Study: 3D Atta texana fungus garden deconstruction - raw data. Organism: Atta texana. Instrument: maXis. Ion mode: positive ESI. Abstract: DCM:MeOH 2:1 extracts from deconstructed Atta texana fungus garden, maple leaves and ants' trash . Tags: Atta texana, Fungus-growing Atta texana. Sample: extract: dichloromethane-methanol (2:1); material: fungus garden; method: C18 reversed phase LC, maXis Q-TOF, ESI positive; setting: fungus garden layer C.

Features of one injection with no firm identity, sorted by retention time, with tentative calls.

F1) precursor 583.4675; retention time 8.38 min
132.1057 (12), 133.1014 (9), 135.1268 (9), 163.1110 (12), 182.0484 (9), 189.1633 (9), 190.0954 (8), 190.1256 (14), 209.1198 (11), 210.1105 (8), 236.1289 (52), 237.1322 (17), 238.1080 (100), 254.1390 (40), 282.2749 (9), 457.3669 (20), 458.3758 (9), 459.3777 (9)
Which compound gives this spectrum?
Fragments with one fitting formula: 133.1014 C10H13+. Tentative formulas, best first: C33H63N2O6+ 0.22. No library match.

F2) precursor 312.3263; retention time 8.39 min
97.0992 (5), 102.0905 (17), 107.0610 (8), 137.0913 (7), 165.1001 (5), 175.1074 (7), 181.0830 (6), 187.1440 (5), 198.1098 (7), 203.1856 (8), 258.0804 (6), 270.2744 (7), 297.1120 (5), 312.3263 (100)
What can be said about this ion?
Best ion formula, uncertain: C20H42NO+. A better scan would help confirm this.

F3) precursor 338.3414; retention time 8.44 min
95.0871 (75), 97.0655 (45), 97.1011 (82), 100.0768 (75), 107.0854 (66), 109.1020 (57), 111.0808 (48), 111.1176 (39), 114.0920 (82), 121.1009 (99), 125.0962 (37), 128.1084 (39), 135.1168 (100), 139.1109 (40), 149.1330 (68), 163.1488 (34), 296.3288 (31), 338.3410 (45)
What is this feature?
A weak lead: FA 22:1 amide, C22H43NO, [M+H]+. (p = 0.50).
Peak formulas, by exact mass: m/z 97.0655 C6H9O+ | m/z 97.1011 C7H13+ | m/z 107.0854 C8H11+ | m/z 109.1020 C8H13+ | m/z 111.0808 C7H11O+ | m/z 111.1176 C8H15+ | m/z 114.0920 C6H12NO+ | m/z 121.1009 C9H13+ | m/z 125.0962 C8H13O+ | m/z 135.1168 C10H15+ | m/z 139.1109 C9H15O+ | m/z 149.1330 C11H17+ | m/z 163.1488 C12H19+ | m/z 338.3410 C22H44NO+ (precursor)

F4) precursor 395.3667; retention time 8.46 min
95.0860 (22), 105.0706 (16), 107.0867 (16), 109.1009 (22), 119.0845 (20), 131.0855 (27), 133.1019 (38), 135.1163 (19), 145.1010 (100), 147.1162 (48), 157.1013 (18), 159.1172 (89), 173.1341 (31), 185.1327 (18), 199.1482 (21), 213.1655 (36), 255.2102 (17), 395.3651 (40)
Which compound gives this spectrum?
Best ion formula, uncertain: C29H47+. Class: Steroids and steroid derivatives. (p = 0.88).
Peak formulas, by exact mass: m/z 95.0860 C7H11+ | m/z 105.0706 C8H9+ | m/z 109.1009 C8H13+ | m/z 131.0855 C10H11+ | m/z 133.1019 C10H13+ | m/z 135.1163 C10H15+ | m/z 145.1010 C11H13+ | m/z 147.1162 C11H15+ | m/z 157.1013 C12H13+ | m/z 159.1172 C12H15+ | m/z 185.1327 C14H17+ | m/z 199.1482 C15H19+ | m/z 255.2102 C19H27+ | m/z 395.3651 C29H47+ (precursor)
Candidates, with the chance of each: Ikshusterol, CCC(CCC(C)C1CCC2C3C(O)C=C4CC(O)CCC4(C)C3CCC12C)C(C)C as [M+H-2H2O]+, p=19% | Stigmast-4-ene-3,6-diol, CCC(CCC(C)C1CCC2C3CC(O)C4=CC(O)CCC4(C)C3CCC12C)C(C)C as [M+H-2H2O]+, p=4% | CCC(CCC(C)C1CCC2C3C=CC4=CC=CCC4(C)C3CCC12C)C(C)C as [M+H]+, p=4% | not listed, p=73%

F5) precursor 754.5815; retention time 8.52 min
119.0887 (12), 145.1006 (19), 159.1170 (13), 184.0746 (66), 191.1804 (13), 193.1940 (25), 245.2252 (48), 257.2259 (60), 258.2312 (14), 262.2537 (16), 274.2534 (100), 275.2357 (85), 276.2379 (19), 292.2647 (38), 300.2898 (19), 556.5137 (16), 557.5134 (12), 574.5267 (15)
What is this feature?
Fragments with one fitting formula: 159.1170 C12H15+, 145.1006 C11H13+. No formula scored well. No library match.

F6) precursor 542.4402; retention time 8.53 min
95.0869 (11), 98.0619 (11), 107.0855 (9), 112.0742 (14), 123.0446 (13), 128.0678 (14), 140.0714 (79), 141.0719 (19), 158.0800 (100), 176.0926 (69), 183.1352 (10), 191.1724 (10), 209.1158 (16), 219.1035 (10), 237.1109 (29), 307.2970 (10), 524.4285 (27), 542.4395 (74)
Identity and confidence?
Fragments with one fitting formula: 140.0714 C7H10NO2+, 123.0446 C7H7O2+, 107.0855 C8H11+. No formula scored well. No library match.

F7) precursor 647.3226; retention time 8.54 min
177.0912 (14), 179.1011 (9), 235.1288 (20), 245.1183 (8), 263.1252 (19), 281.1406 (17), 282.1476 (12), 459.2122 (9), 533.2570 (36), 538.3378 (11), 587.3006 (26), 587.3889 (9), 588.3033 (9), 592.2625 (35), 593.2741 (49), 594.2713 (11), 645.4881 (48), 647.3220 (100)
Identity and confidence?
Neutral losses: C2H4O2 to 587.3006. No formula scored well. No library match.

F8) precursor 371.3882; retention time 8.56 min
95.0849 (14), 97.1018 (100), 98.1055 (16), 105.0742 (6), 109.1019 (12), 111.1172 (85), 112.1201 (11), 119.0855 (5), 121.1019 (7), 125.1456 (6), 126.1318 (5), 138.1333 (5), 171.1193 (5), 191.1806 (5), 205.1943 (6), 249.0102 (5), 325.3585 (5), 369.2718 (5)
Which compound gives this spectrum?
Likely formula C24H50O2 ([M+H]+, ion C24H51O2+). (p = 0.86).
Peak formulas, by exact mass: m/z 95.0849 C7H11+ | m/z 97.1018 C7H13+ | m/z 109.1019 C8H13+ | m/z 111.1172 C8H15+
Candidates for C24H50O2 [M+H]+, with the chance of each: tetracosane-1,6-diol, CCCCCCCCCCCCCCCCCCC(O)CCCCCO, p=7% | tetracosane-1,14-diol, CCCCCCCCCCC(O)CCCCCCCCCCCCCO, p=6% | tetracosane-1,19-diol, CCCCCC(O)CCCCCCCCCCCCCCCCCCO, p=5% | tetracosane-1,15-diol, CCCCCCCCCC(O)CCCCCCCCCCCCCCO, p=4% | not listed, p=78%
